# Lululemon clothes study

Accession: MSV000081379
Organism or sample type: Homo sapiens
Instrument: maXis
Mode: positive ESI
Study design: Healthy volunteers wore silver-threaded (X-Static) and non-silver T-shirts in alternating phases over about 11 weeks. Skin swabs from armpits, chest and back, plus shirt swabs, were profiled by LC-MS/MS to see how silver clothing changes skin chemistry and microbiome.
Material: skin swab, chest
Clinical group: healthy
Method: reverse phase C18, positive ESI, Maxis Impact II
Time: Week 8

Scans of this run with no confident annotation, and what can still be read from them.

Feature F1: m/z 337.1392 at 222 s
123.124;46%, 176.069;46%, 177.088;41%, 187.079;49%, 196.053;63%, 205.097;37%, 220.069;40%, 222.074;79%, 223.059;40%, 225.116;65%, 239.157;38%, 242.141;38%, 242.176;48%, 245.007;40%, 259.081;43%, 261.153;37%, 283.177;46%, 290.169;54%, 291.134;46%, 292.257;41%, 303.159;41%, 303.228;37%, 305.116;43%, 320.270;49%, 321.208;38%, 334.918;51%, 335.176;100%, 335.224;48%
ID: Mass differences fit CH4O to 305.116, CH2O2 to 291.134, C5H8O4 to 205.097. The ion is C19H22NaO4+. This ion alone may not settle the call. Much of the strong signal is not assigned to this ion.

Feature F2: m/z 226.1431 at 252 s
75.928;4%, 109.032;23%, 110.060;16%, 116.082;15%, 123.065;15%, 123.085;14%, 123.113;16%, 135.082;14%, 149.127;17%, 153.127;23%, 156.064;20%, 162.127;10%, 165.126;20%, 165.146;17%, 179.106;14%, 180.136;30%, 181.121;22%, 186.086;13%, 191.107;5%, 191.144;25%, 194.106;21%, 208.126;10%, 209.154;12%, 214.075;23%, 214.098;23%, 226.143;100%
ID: Mass differences fit H2O + NH3 to 191.107, CH3NO to 181.121, CH2O2 to 180.136, CH2O2 + H2O to 162.127. Best ion formula, uncertain: C12H20NO3+. A better scan would help confirm this.

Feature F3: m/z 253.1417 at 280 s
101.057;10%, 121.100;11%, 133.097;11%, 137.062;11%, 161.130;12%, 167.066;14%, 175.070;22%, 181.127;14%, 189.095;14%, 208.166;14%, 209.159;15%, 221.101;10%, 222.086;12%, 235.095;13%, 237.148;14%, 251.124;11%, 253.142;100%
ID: Mass differences fit C5H8O4 to 121.100. The ion is C12H22NaO4+. This ion alone may not settle the call.

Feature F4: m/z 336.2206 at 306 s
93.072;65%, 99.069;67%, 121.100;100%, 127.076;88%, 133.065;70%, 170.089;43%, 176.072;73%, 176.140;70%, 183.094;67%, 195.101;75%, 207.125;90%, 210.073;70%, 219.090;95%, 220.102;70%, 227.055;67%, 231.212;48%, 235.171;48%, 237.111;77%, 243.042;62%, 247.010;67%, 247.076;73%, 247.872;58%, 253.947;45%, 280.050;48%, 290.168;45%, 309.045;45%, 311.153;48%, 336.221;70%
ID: Fragments with one fitting formula: 93.072 C7H9+. Tentative formulas, best first: C19H30NO4+, score 0.14. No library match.

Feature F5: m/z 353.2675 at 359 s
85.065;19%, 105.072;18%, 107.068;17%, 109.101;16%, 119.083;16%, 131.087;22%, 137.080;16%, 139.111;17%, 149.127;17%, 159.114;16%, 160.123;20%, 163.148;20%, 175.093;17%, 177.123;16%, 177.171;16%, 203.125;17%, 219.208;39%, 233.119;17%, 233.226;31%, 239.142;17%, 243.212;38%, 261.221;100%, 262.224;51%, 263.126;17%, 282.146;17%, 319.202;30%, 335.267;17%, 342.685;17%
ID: Best ion formula, uncertain: C21H37O4+. Much of the strong signal is not assigned to this ion.

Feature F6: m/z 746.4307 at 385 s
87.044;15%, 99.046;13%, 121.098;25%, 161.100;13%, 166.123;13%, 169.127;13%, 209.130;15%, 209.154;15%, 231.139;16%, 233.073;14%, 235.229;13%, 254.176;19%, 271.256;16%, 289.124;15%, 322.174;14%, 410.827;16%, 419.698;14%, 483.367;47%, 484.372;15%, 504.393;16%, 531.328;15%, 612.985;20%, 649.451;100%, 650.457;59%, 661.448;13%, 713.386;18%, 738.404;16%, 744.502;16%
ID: Fragments with one fitting formula: 99.046 C5H7O2+, 87.044 C4H7O2+. No confident formula. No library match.

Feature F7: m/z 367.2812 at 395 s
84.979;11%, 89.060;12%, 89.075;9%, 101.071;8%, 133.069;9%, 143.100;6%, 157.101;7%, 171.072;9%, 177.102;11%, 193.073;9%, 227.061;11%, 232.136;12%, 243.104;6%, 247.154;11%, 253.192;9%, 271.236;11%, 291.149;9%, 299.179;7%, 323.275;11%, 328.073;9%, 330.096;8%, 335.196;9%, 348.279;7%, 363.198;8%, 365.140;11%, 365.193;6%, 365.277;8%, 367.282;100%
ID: Fragments with one fitting formula: 101.071 C4H9N2O+, 89.060 C4H9O2+. No confident formula. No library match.

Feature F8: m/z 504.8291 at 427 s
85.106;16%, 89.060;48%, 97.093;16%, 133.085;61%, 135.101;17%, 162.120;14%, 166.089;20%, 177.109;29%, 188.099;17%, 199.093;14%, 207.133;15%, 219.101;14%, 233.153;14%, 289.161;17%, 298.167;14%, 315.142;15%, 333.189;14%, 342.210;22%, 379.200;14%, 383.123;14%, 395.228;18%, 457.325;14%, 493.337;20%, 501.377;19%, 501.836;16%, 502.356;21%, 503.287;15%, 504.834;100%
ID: Fragments with one fitting formula: 135.101 C6H15O3+, 89.060 C4H9O2+. No confident formula. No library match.

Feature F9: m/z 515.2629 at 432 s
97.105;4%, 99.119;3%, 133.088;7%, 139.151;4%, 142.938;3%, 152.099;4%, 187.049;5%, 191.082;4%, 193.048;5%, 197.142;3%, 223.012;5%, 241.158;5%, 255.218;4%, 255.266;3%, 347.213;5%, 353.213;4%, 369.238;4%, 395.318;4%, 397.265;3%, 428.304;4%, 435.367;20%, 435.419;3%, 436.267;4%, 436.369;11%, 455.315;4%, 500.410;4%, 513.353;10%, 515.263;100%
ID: Mass differences fit C6H10O5 to 353.213. Fragments with one fitting formula: 99.119 C7H15+. No confident formula. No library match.

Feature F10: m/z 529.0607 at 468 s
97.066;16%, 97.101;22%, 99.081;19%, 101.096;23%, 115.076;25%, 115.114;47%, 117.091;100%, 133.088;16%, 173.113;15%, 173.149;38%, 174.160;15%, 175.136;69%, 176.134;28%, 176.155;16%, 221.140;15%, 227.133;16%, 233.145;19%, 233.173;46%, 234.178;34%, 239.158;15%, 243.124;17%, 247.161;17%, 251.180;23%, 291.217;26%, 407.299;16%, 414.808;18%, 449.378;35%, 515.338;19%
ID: Fragments with one fitting formula: 174.160 C8H20N3O+, 115.114 C7H15O+, 97.101 C7H13+. No confident formula. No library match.

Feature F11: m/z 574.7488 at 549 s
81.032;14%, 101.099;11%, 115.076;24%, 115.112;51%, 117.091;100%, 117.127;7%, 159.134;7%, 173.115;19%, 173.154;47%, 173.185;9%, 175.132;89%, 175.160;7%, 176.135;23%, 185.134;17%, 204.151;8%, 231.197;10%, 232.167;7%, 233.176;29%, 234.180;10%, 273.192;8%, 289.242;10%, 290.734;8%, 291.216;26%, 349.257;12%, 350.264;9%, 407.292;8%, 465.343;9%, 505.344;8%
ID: Fragments with one fitting formula: 117.127 C7H17O+. No confident formula. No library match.

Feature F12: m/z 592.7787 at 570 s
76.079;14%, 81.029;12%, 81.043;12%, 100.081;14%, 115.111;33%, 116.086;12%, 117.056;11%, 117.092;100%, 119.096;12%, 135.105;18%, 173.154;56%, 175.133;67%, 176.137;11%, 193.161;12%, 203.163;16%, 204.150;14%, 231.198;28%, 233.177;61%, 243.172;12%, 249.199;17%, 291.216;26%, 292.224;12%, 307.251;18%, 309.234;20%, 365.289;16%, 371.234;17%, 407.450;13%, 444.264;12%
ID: No confident formula. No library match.

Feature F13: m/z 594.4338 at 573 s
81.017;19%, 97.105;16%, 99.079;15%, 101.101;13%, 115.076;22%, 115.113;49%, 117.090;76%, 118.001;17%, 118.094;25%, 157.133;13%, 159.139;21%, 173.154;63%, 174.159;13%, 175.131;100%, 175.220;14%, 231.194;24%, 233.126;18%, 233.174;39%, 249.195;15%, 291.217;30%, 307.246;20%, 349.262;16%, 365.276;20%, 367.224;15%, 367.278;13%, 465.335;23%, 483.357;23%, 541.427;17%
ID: Tentative formulas, best first: C34H60NO7+, score 0.40. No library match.

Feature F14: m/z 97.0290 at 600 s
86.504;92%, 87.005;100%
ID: Best ion formula, uncertain: C5H5O2+. A better scan would help confirm this. Much of the strong signal is not assigned to this ion.
